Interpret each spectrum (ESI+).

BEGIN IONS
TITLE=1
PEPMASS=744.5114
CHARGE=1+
228.2041 6
227.2006 100 C14H27O2+
177.1121 2
133.0859 7
131.0702 3
117.0907 1
109.1014 1
95.0855 2
89.0597 13 C4H9O2+
88.0475 1
87.0441 71 C4H7O2+
85.1012 2
81.0700 2
73.0650 1
73.0286 3
71.0858 3
67.0545 1
57.0703 3
END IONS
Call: [M+NH4]+ of C36H70O14; a weak lead is CCCCCCCCCCCC(=O)OCCOCCOCCOCCOCCOCCOCCOCCOCCOCCOCCOC(C)=O or something close to it. Elutes at 7.0 min.
Structure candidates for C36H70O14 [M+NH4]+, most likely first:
  CCCCCCCCCCCC(=O)OCCOCCOCCOCCOCCOCCOCCOCCOCCOCCOCCOC(C)=O: 0.59
  CCCCCCCCCCCC(=O)OCCOCCOCCOCCOCCOCCOCCOCCOCCOCCOCCC(=O)OC: 0.04
  none of these: 0.37

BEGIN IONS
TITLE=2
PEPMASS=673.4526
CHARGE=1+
673.4501 100 C34H66NaO11+ precursor
447.3464 3
375.2003 4
228.2036 6
227.2005 22 C14H27O2+
177.1125 4 C8H17O4+
173.1536 9 C10H21O2+
133.1005 4
133.0858 14
121.0648 3 C8H9O+
117.0909 5 C6H13O2+
115.1117 6 C7H15O+
107.0854 4 C8H11+
105.0700 3 C8H9+
103.0754 3 C5H11O2+
95.0856 4 C7H11+
93.0700 3 C7H9+
91.0542 3 C7H7+
89.0597 30 C4H9O2+
87.0441 13 C4H7O2+
85.1012 4 C6H13+
81.0700 4 C6H9+
79.0544 3 C6H7+
73.0286 9 C3H5O2+
71.0858 8 C5H11+
67.0545 3 C5H7+
59.0496 49 C3H7O+
57.0703 9 C4H9+
END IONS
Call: Ion formula probably C34H66NaO11+. This spectrum alone may not be enough to confirm it. Elutes at 7.0 min.
Structure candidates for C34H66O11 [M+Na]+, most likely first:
  CCCCCCCCCCCCCCCCCC(=O)OCCOCCOCCOCCOCCOCCOCCOCC(=O)O: 0.46
  none of these: 0.54

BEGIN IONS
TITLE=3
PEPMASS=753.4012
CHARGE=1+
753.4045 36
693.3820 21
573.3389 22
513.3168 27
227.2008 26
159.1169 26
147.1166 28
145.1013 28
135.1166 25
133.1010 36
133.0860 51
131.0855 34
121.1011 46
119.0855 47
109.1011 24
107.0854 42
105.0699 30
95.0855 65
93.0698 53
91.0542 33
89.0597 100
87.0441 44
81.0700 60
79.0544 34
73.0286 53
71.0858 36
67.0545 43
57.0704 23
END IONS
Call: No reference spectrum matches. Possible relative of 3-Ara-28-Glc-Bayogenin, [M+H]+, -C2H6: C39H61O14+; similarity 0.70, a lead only. Candidate ion formulas, none certain: C34H61N2O16+, score 0.28. Mass differences fit C2H4O2 to 693.3820, C6H12O6 to 573.3389. Small ions: 159.1169 C12H15+, 147.1166 C11H15+, 145.1013 C11H13+, 135.1166 C10H15+, 131.0855 C10H11+, 121.1011 C9H13+, 119.0855 C9H11+, 109.1011 C8H13+, 107.0854 C8H11+, 105.0699 C8H9+, 95.0855 C7H11+, 93.0698 C7H9+, 91.0542 C7H7+, 89.0597 C4H9O2+, 87.0441 C4H7O2+, 81.0700 C6H9+, 79.0544 C6H7+, 73.0286 C3H5O2+, 71.0858 C5H11+, 67.0545 C5H7+, 57.0704 C4H9+. Elutes at 7.0 min.

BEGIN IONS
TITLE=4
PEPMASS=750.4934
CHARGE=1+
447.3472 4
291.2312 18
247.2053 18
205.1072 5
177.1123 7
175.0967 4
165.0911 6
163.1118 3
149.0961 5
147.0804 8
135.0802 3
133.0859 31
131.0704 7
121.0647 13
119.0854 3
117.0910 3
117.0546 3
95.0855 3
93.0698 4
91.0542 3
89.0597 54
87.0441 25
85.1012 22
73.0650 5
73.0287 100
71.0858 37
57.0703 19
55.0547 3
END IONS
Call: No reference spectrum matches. Formula: undetermined. Small ions: 131.0704 C6H11O3+, 121.0647 C8H9O+, 89.0597 C4H9O2+, 87.0441 C4H7O2+, 85.1012 C6H13+, 73.0650 C4H9O+, 73.0287 C3H5O2+, 71.0858 C5H11+, 57.0703 C4H9+. Elutes at 7.0 min.

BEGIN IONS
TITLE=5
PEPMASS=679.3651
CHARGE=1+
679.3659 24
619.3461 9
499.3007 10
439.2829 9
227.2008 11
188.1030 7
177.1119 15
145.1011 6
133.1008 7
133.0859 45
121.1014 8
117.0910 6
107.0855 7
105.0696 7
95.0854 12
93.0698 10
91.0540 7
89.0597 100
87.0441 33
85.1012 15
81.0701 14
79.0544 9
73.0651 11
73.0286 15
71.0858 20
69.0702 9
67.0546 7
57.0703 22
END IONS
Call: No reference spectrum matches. Candidate ion formulas, none certain: C31H55N2O14+, score 0.26. Small ions: 145.1011 C11H13+, 121.1014 C9H13+, 117.0910 C6H13O2+, 107.0855 C8H11+, 105.0696 C8H9+, 95.0854 C7H11+, 93.0698 C7H9+, 91.0540 C7H7+, 89.0597 C4H9O2+, 87.0441 C4H7O2+, 85.1012 C6H13+, 81.0701 C6H9+, 79.0544 C6H7+, 73.0651 C4H9O+, 73.0286 C3H5O2+, 71.0858 C5H11+, 69.0702 C5H9+, 67.0546 C5H7+, 57.0703 C4H9+. Elutes at 7.0 min.

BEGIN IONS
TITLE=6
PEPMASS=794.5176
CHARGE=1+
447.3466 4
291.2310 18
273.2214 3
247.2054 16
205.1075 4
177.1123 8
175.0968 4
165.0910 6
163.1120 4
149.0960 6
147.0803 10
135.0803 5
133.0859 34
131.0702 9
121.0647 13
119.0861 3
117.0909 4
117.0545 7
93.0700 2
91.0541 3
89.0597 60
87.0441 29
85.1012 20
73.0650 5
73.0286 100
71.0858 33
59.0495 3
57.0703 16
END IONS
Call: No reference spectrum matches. Formula: undetermined. Small ions: 149.0960 C10H13O+, 135.0803 C9H11O+, 131.0702 C6H11O3+, 121.0647 C8H9O+, 117.0545 C5H9O3+, 89.0597 C4H9O2+, 87.0441 C4H7O2+, 85.1012 C6H13+, 73.0650 C4H9O+, 73.0286 C3H5O2+, 71.0858 C5H11+, 57.0703 C4H9+. Elutes at 7.1 min.

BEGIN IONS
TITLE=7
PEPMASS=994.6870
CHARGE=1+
299.2572 2
256.2349 7
255.2317 100 C16H31O2+
177.1121 3
133.0859 15
131.0702 1
117.0909 2
95.0855 2
89.0597 28 C4H9O2+
87.0441 6 C4H7O2+
81.0700 1
73.0651 2
73.0286 1
71.0858 2
57.0703 2
END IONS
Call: [M+NH4]+ of C48H96O19; a weak lead is CCCCCCCCCCCCCC(=O)OCCOCCOCCOCCOCCOCCOCCOCCOCCOCCOCCOCCOCCOCCOCCOCCOCCO or something close to it. Elutes at 7.1 min.
Structure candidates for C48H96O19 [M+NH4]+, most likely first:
  CCCCCCCCCCCCCC(=O)OCCOCCOCCOCCOCCOCCOCCOCCOCCOCCOCCOCCOCCOCCOCCOCCOCCO: 0.69
  none of these: 0.31

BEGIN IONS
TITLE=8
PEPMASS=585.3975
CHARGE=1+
585.3994 100 C30H58NaO9+ precursor
447.3488 5
255.2322 6 C16H31O2+
228.2044 11
227.2006 44 C14H27O2+
177.1118 8 C8H17O4+
173.1534 5 C10H21O2+
171.1381 7 C10H19O2+
133.1010 7
133.0860 20
121.1009 5 C9H13+
121.0648 5 C8H9O+
119.0855 6 C9H11+
109.1011 5 C8H13+
107.0855 7 C8H11+
95.0855 9 C7H11+
93.0698 7 C7H9+
91.0543 5 C7H7+
89.0597 42 C4H9O2+
87.0441 20 C4H7O2+
85.1012 9 C6H13+
81.0700 10 C6H9+
79.0544 6 C6H7+
73.0287 14 C3H5O2+
71.0858 12 C5H11+
67.0545 5 C5H7+
59.0496 35 C3H7O+
57.0703 13 C4H9+
END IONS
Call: Ion formula probably C30H58NaO9+. This spectrum alone may not be enough to confirm it. Elutes at 7.1 min.
Structure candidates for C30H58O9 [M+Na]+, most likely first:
  CCCCCCCCCCCCCCCCCC(=O)OCCOCCOCCOCCOCCOCC(=O)O: 0.29
  none of these: 0.71

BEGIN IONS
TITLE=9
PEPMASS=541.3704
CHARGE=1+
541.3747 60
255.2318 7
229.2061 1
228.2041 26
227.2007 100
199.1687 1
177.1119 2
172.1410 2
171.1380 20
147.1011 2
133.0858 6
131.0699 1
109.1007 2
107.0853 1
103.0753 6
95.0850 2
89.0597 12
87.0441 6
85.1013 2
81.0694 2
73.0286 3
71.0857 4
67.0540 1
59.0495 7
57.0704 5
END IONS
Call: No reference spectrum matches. Candidate ion formulas, none certain: C28H54NaO8+, score 0.19; C34H53O3S+, score 0.09. Small ions: 171.1380 C10H19O2+, 103.0753 C5H11O2+, 89.0597 C4H9O2+, 87.0441 C4H7O2+, 59.0495 C3H7O+, 57.0704 C4H9+. Elutes at 7.1 min.

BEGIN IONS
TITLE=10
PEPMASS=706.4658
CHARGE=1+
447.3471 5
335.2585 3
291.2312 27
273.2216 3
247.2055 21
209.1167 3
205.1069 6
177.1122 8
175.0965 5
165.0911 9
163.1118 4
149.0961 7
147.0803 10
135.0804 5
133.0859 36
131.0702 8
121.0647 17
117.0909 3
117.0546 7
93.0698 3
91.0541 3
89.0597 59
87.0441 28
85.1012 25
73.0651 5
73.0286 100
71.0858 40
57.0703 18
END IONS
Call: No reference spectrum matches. Candidate ion formulas, none certain: C36H69NO10P+, score 0.57. If C36H69NO10P+: fragments: 447.3471 C28H47O4+, 291.2312 C19H31O2+, 247.2055 C17H27O+, 205.1069 C9H17O5+, 175.0965 C8H15O4+, 165.0911 C10H13O2+, 163.1118 C11H15O+, 149.0961 C10H13O+, 147.0803 C10H11O+, 135.0804 C9H11O+, 131.0702 C6H11O3+, 121.0647 C8H9O+, 117.0546 C5H9O3+, 87.0441 C4H7O2+, 85.1012 C6H13+, 73.0651 C4H9O+, 73.0286 C3H5O2+, 71.0858 C5H11+, 57.0703 C4H9+. Elutes at 7.1 min.

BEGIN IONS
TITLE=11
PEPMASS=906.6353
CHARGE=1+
299.2574 1
256.2350 7
255.2317 100 C16H31O2+
177.1121 4
133.0859 15
131.0703 1
117.0910 1
95.0855 1
89.0597 27 C4H9O2+
87.0441 5 C4H7O2+
73.0650 1
71.0858 2
57.0703 2
END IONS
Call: [M+NH4]+ of C44H88O17; probably CCCCCCCCCCCCCC(=O)OCCOCCOCCOCCOCCOCCOCCOCCOCCOCCOCCOCCOCCOCCOCCO or a near isomer. Elutes at 7.1 min.
Structure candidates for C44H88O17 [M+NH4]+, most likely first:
  CCCCCCCCCCCCCC(=O)OCCOCCOCCOCCOCCOCCOCCOCCOCCOCCOCCOCCOCCOCCOCCO: 0.77
  none of these: 0.23

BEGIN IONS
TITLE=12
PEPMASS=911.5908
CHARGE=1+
911.5912 100 C44H88NaO17+ precursor
683.3815 10 C30H60NaO15+
262.0887 4
258.2396 6
257.2365 19
256.2352 38
256.1887 5
255.2315 23 C16H31O2+
217.8932 5
151.8537 4
143.8723 4
133.0860 10
104.1338 4
102.0678 4
89.0597 44 C4H9O2+
87.0439 17 C4H7O2+
85.1012 6 C6H13+
73.0286 5 C3H5O2+
END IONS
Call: [M+Na]+ of C44H88O17; probably CCCCCCCCCCCCCC(=O)OCCOCCOCCOCCOCCOCCOCCOCCOCCOCCOCCOCCOCCOCCOCCO or a near isomer. This ion alone may not settle the call. Elutes at 7.1 min.

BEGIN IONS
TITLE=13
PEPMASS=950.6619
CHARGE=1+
447.3456 1
299.2575 2
256.2348 6
255.2317 100 C16H31O2+
177.1123 4 C8H17O4+
175.0958 1
133.0859 15
131.0702 2
117.0909 2
95.0853 2
89.0597 29 C4H9O2+
87.0441 8 C4H7O2+
85.1012 1
81.0699 1
73.0650 1
73.0286 2
71.0858 2
67.0545 1
57.0703 2
END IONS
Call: [M+NH4]+ of C46H92O18; probably CCCCCCCCCCCCCC(=O)OCCOCCOCCOCCOCCOCCOCCOCCOCCOCCOCCOCCOCCOCCOCCOCCO or a near isomer. Likely class: Fatty Acyls. Elutes at 7.1 min.
Structure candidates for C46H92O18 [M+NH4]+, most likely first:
  CCCCCCCCCCCCCC(=O)OCCOCCOCCOCCOCCOCCOCCOCCOCCOCCOCCOCCOCCOCCOCCOCCO: 0.75
  none of these: 0.25

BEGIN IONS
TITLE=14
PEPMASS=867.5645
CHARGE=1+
867.5650 100 C42H84NaO16+ precursor
639.3582 6 C28H56NaO14+
535.2410 2
440.0684 2
296.9789 1
258.2396 2
257.2379 7
256.2347 10
255.2314 6 C16H31O2+
245.7750 1
171.1391 2
143.9465 1
133.0857 3
116.8946 2
90.0631 1
89.0598 15 C4H9O2+
87.0442 5 C4H7O2+
75.9447 1
57.0704 1 C4H9+
51.0497 1
END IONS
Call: [M+Na]+ of C42H84O16; a weak lead is CCCCCCCCCCCCCC(=O)OCCOCCOCCOCCOCCOCCOCCOCCOCCOCCOCCOCCOCCOCCO or something close to it. This ion alone may not settle the call. Elutes at 7.1 min.

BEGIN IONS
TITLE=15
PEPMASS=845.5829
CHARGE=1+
325.2735 2
256.2350 7
255.2317 100 C16H31O2+
177.1122 3
133.0859 14
131.0703 1
117.0907 1
109.1012 1
95.0855 2
89.0597 25 C4H9O2+
87.0441 6 C4H7O2+
85.1012 1
81.0700 2
73.0650 1
73.0286 1
71.0857 2
69.0701 1
67.0546 1
57.0703 3
END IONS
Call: [M+H]+ of C42H84O16; a weak lead is CCCCCCCCCCCCCC(=O)OCCOCCOCCOCCOCCOCCOCCOCCOCCOCCOCCOCCOCCOCCO or something close to it. Elutes at 7.1 min.
Structure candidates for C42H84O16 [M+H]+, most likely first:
  CCCCCCCCCCCCCC(=O)OCCOCCOCCOCCOCCOCCOCCOCCOCCOCCOCCOCCOCCOCCO: 0.60
  none of these: 0.40

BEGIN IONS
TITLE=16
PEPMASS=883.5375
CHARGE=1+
748.8182 6
571.7925 6
447.3474 9 C28H47O4+
255.1587 6 C14H23O4+
199.1692 8 C12H23O2+
177.1130 9 C8H17O4+
171.1009 5 C9H15O3+
135.1167 7 C10H15+
133.1017 7
133.0859 49
131.0854 5 C10H11+
131.0708 8 C6H11O3+
121.1013 6 C9H13+
117.0910 9 C6H13O2+
109.1004 6 C8H13+
107.0854 6 C8H11+
105.0697 9 C8H9+
96.8978 5
95.0856 6 C7H11+
93.0698 9 C7H9+
89.0597 100 C4H9O2+
87.0441 60 C4H7O2+
85.1013 7 C6H13+
73.0651 8 C4H9O+
73.0288 20 C3H5O2+
71.0859 32 C5H11+
67.0546 6 C5H7+
57.0704 7 C4H9+
END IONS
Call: [M+K]+ of C42H84O16; a weak lead is CCCCCCCCCCCCCC(=O)OCCOCCOCCOCCOCCOCCOCCOCCOCCOCCOCCOCCOCCOCCO or something close to it. This ion alone may not settle the call. Elutes at 7.1 min.

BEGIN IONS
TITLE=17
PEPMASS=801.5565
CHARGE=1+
256.2350 7
255.2317 100 C16H31O2+
177.1121 3
133.0859 12
131.0702 1
95.0855 2
89.0597 22 C4H9O2+
87.0441 4
81.0700 1
71.0858 2
57.0703 2
END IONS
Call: [M+H]+ of C40H80O15; probably CCCCCCCCCCCCCC(=O)OCCOCCOCCOCCOCCOCCOCCOCCOCCOCCOCCOCCOCCO or a near isomer. Elutes at 7.2 min.
Structure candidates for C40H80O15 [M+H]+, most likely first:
  CCCCCCCCCCCCCC(=O)OCCOCCOCCOCCOCCOCCOCCOCCOCCOCCOCCOCCOCCO: 0.75
  none of these: 0.25

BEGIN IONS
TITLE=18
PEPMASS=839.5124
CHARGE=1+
839.5165 20 C40H80KO15+ precursor
447.3482 8 C28H47O4+
173.1324 8 C13H17+
159.1163 17 C12H15+
145.1011 17 C11H13+
143.0857 8 C11H11+
135.1167 19 C10H15+
133.1010 19
133.0860 42
131.0855 18 C10H11+
121.1011 19 C9H13+
119.0854 22 C9H11+
117.0698 16 C9H9+
109.1012 19 C8H13+
107.0855 34 C8H11+
105.0700 27 C8H9+
95.0856 36 C7H11+
93.0698 32 C7H9+
91.0541 29 C7H7+
89.0597 100 C4H9O2+
87.0441 63 C4H7O2+
81.0701 43 C6H9+
79.0544 30 C6H7+
73.0649 8 C4H9O+
73.0287 22 C3H5O2+
71.0858 25 C5H11+
67.0546 35 C5H7+
57.0703 21 C4H9+
END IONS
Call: [M+K]+ of C40H80O15; a weak lead is CCCCCCCCCCCCCC(=O)OCCOCCOCCOCCOCCOCCOCCOCCOCCOCCOCCOCCOCCO or something close to it. This ion alone may not settle the call. Elutes at 7.2 min.

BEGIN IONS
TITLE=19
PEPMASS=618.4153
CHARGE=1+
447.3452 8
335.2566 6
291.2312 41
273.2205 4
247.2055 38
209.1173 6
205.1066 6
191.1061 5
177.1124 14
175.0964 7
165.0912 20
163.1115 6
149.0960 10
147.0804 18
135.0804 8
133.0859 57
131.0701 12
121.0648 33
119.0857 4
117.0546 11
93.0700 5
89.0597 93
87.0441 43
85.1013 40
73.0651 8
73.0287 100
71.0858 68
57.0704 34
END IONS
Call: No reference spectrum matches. Formula: undetermined. Small ions: 163.1115 C11H15O+, 149.0960 C10H13O+, 135.0804 C9H11O+, 131.0701 C6H11O3+, 121.0648 C8H9O+, 117.0546 C5H9O3+, 93.0700 C7H9+, 89.0597 C4H9O2+, 87.0441 C4H7O2+, 85.1013 C6H13+, 73.0651 C4H9O+, 73.0287 C3H5O2+, 71.0858 C5H11+, 57.0704 C4H9+. Elutes at 7.2 min.

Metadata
Sample origin: Homo sapiens
MS platform: Q Exactive
Study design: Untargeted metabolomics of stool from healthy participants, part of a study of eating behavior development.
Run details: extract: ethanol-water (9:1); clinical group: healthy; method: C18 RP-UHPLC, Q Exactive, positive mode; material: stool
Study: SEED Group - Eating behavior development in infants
Tags: Metabolomics
